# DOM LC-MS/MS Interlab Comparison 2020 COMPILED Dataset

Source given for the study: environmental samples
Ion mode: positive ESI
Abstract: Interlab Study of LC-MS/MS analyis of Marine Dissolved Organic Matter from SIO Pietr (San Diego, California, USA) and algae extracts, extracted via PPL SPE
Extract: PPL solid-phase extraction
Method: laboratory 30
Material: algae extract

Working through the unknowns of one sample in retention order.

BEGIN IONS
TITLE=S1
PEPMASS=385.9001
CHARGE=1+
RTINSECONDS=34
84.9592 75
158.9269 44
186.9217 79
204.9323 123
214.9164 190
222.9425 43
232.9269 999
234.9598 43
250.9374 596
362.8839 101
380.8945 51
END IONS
Reads as inorganic or metal-containing ion. (p = 0.80)

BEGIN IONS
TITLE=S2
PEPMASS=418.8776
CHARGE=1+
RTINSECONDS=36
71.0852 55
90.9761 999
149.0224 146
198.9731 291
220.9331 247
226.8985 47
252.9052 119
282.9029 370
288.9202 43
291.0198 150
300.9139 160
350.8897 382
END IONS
Reads as inorganic or metal-containing ion. (p = 0.80)

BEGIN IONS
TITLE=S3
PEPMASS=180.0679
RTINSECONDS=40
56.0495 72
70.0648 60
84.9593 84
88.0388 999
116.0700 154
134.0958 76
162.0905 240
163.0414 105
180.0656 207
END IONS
Tentative composition C6H14NO3S+. This spectrum alone may not be enough to confirm it. (p = 0.84).
Fragment ions: 56.0495 = C3H6N+; 70.0648 = C4H8N+; 88.0388 = C3H6NO2+ (C3H8OS lost); 116.0700 = C5H10NO2+ (CH4OS lost); 163.0414 = C6H11O3S+ (NH3 lost)

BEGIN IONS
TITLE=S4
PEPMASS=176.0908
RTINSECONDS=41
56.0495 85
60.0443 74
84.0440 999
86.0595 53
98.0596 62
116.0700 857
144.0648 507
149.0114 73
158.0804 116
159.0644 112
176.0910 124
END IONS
Tentatively dimethyl 2-aminopentanedioate, COC(=O)CCC(N)C(=O)OC (C7H13NO4, [M+H]+). (p = 0.69).
Fragment ions: 56.0495 = C3H6N+; 60.0443 = C2H6NO+; 84.0440 = C4H6NO+ (C3H8O3 lost); 86.0595 = C4H8NO+ (C3H6O3 lost); 98.0596 = C5H8NO+ (C2H6O3 lost); 116.0700 = C5H10NO2+ (C2H4O2 lost); 144.0648 = C6H10NO3+ (CH4O lost); 158.0804 = C7H12NO3+ (H2O lost); 159.0644 = C7H11O4+ (NH3 lost); 176.0910 = precursor
Chance of each structure for C7H13NO4 [M+H]+: dimethyl 2-aminopentanedioate, COC(=O)CCC(N)C(=O)OC 69%; none of these 31%

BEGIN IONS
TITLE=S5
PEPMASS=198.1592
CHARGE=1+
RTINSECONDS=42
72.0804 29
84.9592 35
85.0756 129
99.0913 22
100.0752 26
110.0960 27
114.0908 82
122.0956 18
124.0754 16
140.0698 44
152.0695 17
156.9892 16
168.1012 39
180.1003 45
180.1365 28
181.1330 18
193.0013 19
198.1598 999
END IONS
Tentative composition C10H20N3O+. (p = 0.65).
Fragment ions: 72.0804 = C4H10N+; 85.0756 = C4H9N2+; 99.0913 = C5H11N2+ (C5H9NO lost); 100.0752 = C5H10NO+ (C5H10N2 lost); 110.0960 = C7H12N+ (C3H8N2O lost); 114.0908 = C6H12NO+ (C4H8N2 lost); 122.0956 = C8H12N+ (C2H8N2O lost); 124.0754 = C7H10NO+ (C3H10N2 lost); 181.1330 = C10H17N2O+ (NH3 lost); 198.1598 = precursor

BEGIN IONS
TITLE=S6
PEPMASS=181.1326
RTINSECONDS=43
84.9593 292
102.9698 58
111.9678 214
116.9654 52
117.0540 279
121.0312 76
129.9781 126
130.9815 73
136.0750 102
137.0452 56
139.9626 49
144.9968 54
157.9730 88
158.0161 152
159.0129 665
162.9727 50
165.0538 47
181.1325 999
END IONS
Tentative composition C10H17N2O+. This ion alone may not settle the call. Much of the strong signal is not assigned to this ion.

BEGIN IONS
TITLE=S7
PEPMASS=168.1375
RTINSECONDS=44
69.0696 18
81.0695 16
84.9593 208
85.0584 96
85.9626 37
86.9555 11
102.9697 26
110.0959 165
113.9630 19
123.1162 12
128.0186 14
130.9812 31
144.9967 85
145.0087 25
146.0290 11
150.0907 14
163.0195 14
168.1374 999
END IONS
Tentative composition C10H18NO+.

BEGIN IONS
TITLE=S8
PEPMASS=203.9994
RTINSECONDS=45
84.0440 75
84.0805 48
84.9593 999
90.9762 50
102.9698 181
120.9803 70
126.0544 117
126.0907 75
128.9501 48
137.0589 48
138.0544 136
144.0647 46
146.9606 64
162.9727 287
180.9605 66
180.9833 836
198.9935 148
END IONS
Reads as inorganic or metal-containing ion. (p = 0.80)
